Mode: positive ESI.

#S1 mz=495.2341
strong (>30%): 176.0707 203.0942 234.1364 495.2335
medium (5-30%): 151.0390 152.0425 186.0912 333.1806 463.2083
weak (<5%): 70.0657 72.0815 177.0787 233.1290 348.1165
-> Ranked ion formulas (unconfirmed): C24H35N2O9+ (98% of fragment height). Assuming C24H35N2O9+: main product ions: 463.2083 C23H31N2O8+, 333.1806 C18H25N2O4+, 186.0912 C12H12NO+, 176.0707 C10H10NO2+, 151.0390 C8H7O3+, 72.0815 C4H10N+, 70.0657 C4H8N+. Precursor loses C6H10O5 to 333.1806. Collision energy 27.5.

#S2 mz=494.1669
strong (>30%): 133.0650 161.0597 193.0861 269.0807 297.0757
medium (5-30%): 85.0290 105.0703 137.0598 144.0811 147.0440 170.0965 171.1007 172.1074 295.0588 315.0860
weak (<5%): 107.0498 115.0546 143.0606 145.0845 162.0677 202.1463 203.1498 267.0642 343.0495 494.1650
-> By mass alone: 170.0965 C12H12N+, 144.0811 C10H10N+, 105.0703 C8H9+, 85.0290 C4H5O2+. Collision energy 27.5.

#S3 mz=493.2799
strong (>30%): 177.0547 [C10H9O3+]
medium (5-30%): 57.0343 [C3H5O+] 117.0551 [C5H9O3+] 145.0288 [C9H5O2+]
-> Best ion formula, uncertain: C27H41O8+. (p = 0.81). Collision energy 27.5.

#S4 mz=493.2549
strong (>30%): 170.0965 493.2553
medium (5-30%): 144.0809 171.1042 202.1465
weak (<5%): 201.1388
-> Ranked ion formulas (unconfirmed): C25H37N2O8+ (96% of fragment height). Assuming C25H37N2O8+: assigned ions: 201.1388 C13H17N2+, 170.0965 C12H12N+, 144.0809 C10H10N+. Collision energy 27.5.

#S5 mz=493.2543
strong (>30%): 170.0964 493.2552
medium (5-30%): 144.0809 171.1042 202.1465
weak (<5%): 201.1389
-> Ranked ion formulas (unconfirmed): C25H37N2O8+ (96% of fragment height). Assuming C25H37N2O8+: fragments: 201.1389 C13H17N2+, 170.0964 C12H12N+, 144.0809 C10H10N+. Collision energy 27.5.

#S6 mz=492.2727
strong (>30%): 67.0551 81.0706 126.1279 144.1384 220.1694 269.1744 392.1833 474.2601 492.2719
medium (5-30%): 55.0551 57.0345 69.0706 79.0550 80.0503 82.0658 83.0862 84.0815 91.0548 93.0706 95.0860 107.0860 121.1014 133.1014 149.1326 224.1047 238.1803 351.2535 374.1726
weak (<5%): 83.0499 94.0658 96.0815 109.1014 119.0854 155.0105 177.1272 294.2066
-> Ranked ion formulas (unconfirmed): C28H39NNaO5+ (81% of fragment height). By mass alone: 149.1326 C11H17+, 144.1384 C8H18NO+, 133.1014 C10H13+, 126.1279 C8H16N+, 121.1014 C9H13+, 107.0860 C8H11+, 95.0860 C7H11+, 93.0706 C7H9+, 91.0548 C7H7+, 83.0862 C6H11+, 82.0658 C5H8N+, 81.0706 C6H9+, 79.0550 C6H7+. Collision energy 27.5.

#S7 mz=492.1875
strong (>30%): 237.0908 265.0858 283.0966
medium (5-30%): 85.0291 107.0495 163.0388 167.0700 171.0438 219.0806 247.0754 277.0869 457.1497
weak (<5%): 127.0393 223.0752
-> Ranked ion formulas (unconfirmed): C24H30NO10+ (92% of fragment height). Assuming C24H30NO10+: peaks explained: 457.1497 C24H25O9+, 283.0966 C17H15O4+, 265.0858 C17H13O3+, 247.0754 C17H11O2+, 237.0908 C16H13O2+, 223.0752 C15H11O2+, 219.0806 C16H11O+, 171.0438 C11H7O2+, 167.0700 C9H11O3+, 163.0388 C9H7O3+, 107.0495 C7H7O+, 85.0291 C4H5O2+. Collision energy 27.5.

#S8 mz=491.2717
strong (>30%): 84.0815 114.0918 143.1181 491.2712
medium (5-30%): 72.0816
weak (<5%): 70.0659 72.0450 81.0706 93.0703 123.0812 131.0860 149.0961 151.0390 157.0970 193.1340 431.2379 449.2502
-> Ranked ion formulas (unconfirmed): C21H39N4O9+ (86% of fragment height). By mass alone: 149.0961 C10H13O+, 143.1181 C7H15N2O+, 131.0860 C10H11+, 114.0918 C6H12NO+, 93.0703 C7H9+, 84.0815 C5H10N+, 81.0706 C6H9+, 72.0450 C3H6NO+. Possible markers: 84.0815 (lysine or pipecolate immonium). Collision energy 27.5.

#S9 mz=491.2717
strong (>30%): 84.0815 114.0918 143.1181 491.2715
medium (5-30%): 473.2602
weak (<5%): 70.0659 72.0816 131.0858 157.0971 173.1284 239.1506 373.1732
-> By mass alone: 143.1181 C7H15N2O+, 114.0918 C6H12NO+. Collision energy 27.5.

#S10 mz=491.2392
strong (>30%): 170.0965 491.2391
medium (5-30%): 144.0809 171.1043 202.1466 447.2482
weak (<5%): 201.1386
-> Ranked ion formulas (unconfirmed): C25H35N2O8+ (100% of fragment height). Assuming C25H35N2O8+: main product ions: 447.2482 C24H35N2O6+, 201.1386 C13H17N2+, 170.0965 C12H12N+, 144.0809 C10H10N+. Collision energy 27.5.

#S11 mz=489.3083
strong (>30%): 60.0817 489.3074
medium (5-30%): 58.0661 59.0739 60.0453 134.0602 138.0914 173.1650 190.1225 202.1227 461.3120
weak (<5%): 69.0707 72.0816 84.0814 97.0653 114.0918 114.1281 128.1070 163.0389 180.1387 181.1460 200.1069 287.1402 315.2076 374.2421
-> By mass alone: 173.1650 C9H21N2O+, 138.0914 C8H12NO+, 114.1281 C7H16N+, 114.0918 C6H12NO+, 97.0653 C6H9O+, 84.0814 C5H10N+. Collision energy 27.5.

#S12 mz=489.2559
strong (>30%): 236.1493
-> Ranked ion formulas (unconfirmed): C21H37N4O9+ (82% of fragment height). Collision energy 27.5.

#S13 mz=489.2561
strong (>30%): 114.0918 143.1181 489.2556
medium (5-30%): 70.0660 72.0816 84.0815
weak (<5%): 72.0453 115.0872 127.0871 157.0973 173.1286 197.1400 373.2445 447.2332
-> By mass alone: 157.0973 C7H13N2O2+, 143.1181 C7H15N2O+, 127.0871 C6H11N2O+, 115.0872 C5H11N2O+, 114.0918 C6H12NO+. Collision energy 27.5.

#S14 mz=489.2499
strong (>30%): 144.0809 [C10H10N+] 170.0964 [C12H12N+] 489.2499 [C28H33N4O4+ (precursor)]
medium (5-30%): 171.1042 [C12H13N+•] 187.1230 [C12H15N2+] 188.1308 [C12H16N2+•] 224.1065 269.1653 [C17H21N2O+]
weak (<5%): 145.0888 148.0758 [C9H10NO+] 158.0966 [C11H12N+] 287.1750 [C17H23N2O2+]
-> Likely formula C28H32N4O4 ([M+H]+, ion C28H33N4O4+). (p = 0.72). Collision energy 27.5.
Ranked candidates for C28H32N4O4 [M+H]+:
- Cc1cccc2[nH]cc(CCC(N)OC(=O)C=CC(=O)OC(N)CCc3c[nH]c4cccc(C)c34)c12 26%
- none of these 74%

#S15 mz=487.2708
strong (>30%): 170.0964 [C12H12N+] 487.2703 [C29H35N4O3+ (precursor)]
medium (5-30%): 144.0809 [C10H10N+] 171.1042 [C12H13N+•] 201.1386 [C13H17N2+] 202.1466 [C13H18N2+•]
-> Best ion formula, uncertain: C29H35N4O3+. (p = 0.85). Collision energy 27.5.

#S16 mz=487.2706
strong (>30%): 170.0965 [C12H12N+] 487.2706 [C29H35N4O3+ (precursor)]
medium (5-30%): 144.0809 [C10H10N+] 171.1043 [C12H13N+•] 201.1392 [C13H17N2+] 202.1463 [C13H18N2+•]
-> Best ion formula, uncertain: C29H35N4O3+. (p = 0.85). Collision energy 27.5.

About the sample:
Organism listed for the study: Selaginella moellendorffii
MS platform: Q Exactive
Dataset: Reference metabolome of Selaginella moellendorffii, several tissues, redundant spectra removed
